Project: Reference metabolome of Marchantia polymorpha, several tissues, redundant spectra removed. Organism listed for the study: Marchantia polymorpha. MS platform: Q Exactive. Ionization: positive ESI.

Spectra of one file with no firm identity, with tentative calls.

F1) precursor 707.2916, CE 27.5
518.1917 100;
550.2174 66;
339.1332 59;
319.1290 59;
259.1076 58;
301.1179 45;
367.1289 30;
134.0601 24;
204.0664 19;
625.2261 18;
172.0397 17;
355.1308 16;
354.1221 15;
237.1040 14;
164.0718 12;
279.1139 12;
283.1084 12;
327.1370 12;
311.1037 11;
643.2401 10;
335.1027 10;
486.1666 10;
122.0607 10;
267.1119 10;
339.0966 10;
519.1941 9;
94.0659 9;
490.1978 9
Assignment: Fragments with one fitting formula: 122.0607 C7H8NO+, 94.0659 C6H8N+. No confident formula. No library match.

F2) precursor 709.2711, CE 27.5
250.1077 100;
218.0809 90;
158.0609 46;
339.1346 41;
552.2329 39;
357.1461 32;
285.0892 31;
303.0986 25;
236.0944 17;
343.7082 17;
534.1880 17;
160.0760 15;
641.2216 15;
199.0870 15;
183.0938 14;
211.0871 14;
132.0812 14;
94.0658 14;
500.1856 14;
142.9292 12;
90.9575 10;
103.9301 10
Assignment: Fragments with one fitting formula: 132.0812 C9H10N+, 94.0658 C6H8N+. No confident formula. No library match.

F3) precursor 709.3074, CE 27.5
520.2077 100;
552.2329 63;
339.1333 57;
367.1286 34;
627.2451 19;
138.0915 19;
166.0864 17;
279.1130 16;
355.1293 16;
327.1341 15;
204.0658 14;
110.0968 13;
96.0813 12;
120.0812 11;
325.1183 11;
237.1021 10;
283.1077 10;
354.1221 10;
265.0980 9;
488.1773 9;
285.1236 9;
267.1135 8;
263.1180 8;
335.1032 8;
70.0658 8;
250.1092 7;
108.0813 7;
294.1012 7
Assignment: Fragments with one fitting formula: 138.0915 C8H12NO+, 120.0812 C8H10N+, 110.0968 C7H12N+, 108.0813 C7H10N+, 96.0813 C6H10N+. No confident formula. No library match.

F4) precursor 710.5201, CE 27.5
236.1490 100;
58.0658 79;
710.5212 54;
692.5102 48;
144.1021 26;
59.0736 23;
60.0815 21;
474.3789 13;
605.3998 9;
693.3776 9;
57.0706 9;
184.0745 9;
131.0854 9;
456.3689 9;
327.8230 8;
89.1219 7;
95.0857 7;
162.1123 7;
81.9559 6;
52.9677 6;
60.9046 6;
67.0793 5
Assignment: Precursor loses H2O to 692.5102. Fragments with one fitting formula: 144.1021 C7H14NO2+, 131.0854 C10H11+, 95.0857 C7H11+. No confident formula. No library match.

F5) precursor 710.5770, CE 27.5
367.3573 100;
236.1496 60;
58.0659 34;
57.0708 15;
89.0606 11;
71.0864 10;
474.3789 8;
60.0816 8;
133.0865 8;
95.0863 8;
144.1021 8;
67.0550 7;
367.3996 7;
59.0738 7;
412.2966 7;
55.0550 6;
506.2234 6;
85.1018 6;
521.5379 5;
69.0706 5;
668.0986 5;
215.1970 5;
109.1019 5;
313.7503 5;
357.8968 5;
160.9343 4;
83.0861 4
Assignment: Fragments with one fitting formula: 144.1021 C7H14NO2+, 133.0865 C6H13O3+, 95.0863 C7H11+, 85.1018 C6H13+, 69.0706 C5H9+. No confident formula. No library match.

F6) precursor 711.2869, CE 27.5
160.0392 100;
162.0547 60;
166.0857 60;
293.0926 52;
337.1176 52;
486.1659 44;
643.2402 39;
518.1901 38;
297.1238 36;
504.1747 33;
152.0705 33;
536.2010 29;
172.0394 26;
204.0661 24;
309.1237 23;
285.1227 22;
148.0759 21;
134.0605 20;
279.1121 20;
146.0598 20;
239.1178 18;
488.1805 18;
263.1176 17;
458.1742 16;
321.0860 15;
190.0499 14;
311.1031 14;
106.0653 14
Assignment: Fragments with one fitting formula: 152.0705 C8H10NO2+, 106.0653 C7H8N+. No confident formula. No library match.

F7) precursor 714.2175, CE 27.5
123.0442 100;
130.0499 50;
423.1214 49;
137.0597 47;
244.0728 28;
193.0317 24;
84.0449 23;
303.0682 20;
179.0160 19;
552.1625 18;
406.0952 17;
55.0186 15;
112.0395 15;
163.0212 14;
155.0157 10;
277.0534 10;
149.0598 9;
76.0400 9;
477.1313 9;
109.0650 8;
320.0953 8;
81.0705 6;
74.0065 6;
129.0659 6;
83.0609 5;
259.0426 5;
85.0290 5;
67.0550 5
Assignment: Fragments with one fitting formula: 130.0499 C5H8NO3+, 129.0659 C5H9N2O2+, 123.0442 C7H7O2+, 112.0395 C5H6NO2+, 109.0650 C7H9O+, 84.0449 C4H6NO+, 83.0609 C4H7N2+, 81.0705 C6H9+, 76.0400 C2H6NO2+. No confident formula. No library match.

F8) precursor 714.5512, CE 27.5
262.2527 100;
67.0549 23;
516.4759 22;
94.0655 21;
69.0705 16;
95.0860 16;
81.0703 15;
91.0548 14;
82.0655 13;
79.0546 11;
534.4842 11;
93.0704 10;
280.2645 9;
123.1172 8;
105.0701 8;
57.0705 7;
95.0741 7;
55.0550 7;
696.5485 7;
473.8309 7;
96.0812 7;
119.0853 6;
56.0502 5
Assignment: Tentatively the lipid HexCer 34:2;O3 (C40H75NO9, [M+H]+). Confidence 0.66.
Peaks: 55.0550: C4H7+; 56.0502: C3H6N+; 57.0705: C4H9+; 67.0549: C5H7+; 69.0705: C5H9+; 79.0546: C6H7+; 81.0703: C6H9+; 82.0655: C5H8N+; 91.0548: C7H7+; 93.0704: C7H9+; 94.0655: C6H8N+; 95.0860: C7H11+; 96.0812: C6H10N+; 105.0701: C8H9+; 119.0853: C9H11+; 123.1172: C9H15+; 262.2527: C18H32N+; 280.2645: C18H34NO+

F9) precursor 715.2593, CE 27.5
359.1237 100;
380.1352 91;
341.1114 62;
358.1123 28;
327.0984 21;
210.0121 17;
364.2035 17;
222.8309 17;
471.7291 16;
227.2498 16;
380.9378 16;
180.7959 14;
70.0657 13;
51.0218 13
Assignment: Ion formula probably C35H40N4NaO11+. Confidence 0.57.
Peaks: 70.0657: C4H8N+; 210.0121: C5H5N3NaO5+; 327.0984: C17H15N2O5+; 341.1114: C16H18N2NaO5+; 358.1123: C13H21NNaO9+; 359.1237: C18H19N2O6+; 380.1352: C18H22NO8+

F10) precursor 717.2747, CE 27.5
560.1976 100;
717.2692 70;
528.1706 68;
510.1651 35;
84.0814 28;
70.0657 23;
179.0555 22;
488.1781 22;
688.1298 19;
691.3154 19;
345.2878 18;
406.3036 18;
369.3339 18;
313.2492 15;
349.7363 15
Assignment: Fragments with one fitting formula: 84.0814 C5H10N+, 70.0657 C4H8N+. No confident formula. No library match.

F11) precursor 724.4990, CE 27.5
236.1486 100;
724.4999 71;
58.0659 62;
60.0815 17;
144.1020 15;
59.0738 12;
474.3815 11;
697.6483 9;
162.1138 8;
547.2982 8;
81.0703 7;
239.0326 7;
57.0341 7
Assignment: Fragments with one fitting formula: 144.1020 C7H14NO2+, 81.0703 C6H9+, 57.0341 C3H5O+. No confident formula. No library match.

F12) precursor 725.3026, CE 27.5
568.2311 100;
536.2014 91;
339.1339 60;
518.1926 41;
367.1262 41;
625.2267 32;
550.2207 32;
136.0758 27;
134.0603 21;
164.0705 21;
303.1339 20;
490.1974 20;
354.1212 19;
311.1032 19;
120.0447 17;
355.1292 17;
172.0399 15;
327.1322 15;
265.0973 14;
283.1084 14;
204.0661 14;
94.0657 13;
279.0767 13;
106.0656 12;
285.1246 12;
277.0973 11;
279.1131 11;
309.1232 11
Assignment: Fragments with one fitting formula: 136.0758 C8H10NO+, 106.0656 C7H8N+, 94.0657 C6H8N+. No confident formula. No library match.

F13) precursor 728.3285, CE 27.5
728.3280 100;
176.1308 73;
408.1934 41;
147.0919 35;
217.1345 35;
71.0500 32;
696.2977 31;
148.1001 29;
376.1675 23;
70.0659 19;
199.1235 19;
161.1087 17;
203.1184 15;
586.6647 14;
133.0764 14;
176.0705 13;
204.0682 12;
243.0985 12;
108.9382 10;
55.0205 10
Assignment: Fragments with one fitting formula: 147.0919 C9H11N2+, 133.0764 C8H9N2+. No confident formula. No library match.

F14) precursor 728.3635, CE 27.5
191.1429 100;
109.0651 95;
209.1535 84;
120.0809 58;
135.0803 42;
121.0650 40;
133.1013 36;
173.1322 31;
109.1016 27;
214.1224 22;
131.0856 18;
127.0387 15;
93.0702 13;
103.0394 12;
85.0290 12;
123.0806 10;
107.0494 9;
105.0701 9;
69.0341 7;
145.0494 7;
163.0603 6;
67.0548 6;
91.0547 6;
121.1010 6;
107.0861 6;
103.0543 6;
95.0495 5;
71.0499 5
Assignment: Fragments with one fitting formula: 163.0603 C6H11O5+, 135.0803 C9H11O+, 133.1013 C10H13+, 131.0856 C10H11+, 123.0806 C8H11O+, 121.1010 C9H13+, 121.0650 C8H9O+, 120.0809 C8H10N+, 109.1016 C8H13+, 109.0651 C7H9O+, 107.0861 C8H11+, 107.0494 C7H7O+, 105.0701 C8H9+, 103.0543 C8H7+, 103.0394 C4H7O3+, 95.0495 C6H7O+, 93.0702 C7H9+, 91.0547 C7H7+, 85.0290 C4H5O2+, 69.0341 C4H5O+, 67.0548 C5H7+. No confident formula. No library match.

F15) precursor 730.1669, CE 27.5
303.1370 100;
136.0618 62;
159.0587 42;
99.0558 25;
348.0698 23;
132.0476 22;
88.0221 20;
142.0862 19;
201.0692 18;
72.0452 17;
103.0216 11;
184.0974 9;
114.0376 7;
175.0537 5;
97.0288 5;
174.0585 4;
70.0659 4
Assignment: [M+H]+ of C23H37N7O14P2S, probably 3'-dephospho-acetyl-coenzyme A, CC(=O)SCCNC(=O)CCNC(=O)C(O)C(C)(C)COP(=O)(O)OP(=O)(O)OCC1OC(n2cnc3c(N)ncnc32)C(O)C1O. Class: Fatty Acyls. Confidence 0.72.
Peaks: 70.0659: C4H8N+; 72.0452: C3H6NO+; 88.0221: C3H6NS+; 97.0288: C5H5O2+; 99.0558: C4H7N2O+; 103.0216: C4H7OS+ (*CCSC(C)=O); 114.0376: C5H8NS+; 132.0476: C5H10NOS+; 136.0618: C5H6N5+ protonated adenine; 159.0587: C6H11N2OS+
Possible structures for C23H37N7O14P2S [M+H]+ (probability): 3'-dephospho-acetyl-coenzyme A, CC(=O)SCCNC(=O)CCNC(=O)C(O)C(C)(C)COP(=O)(O)OP(=O)(O)OCC1OC(n2cnc3c(N)ncnc32)C(O)C1O (0.72); not listed (0.28)
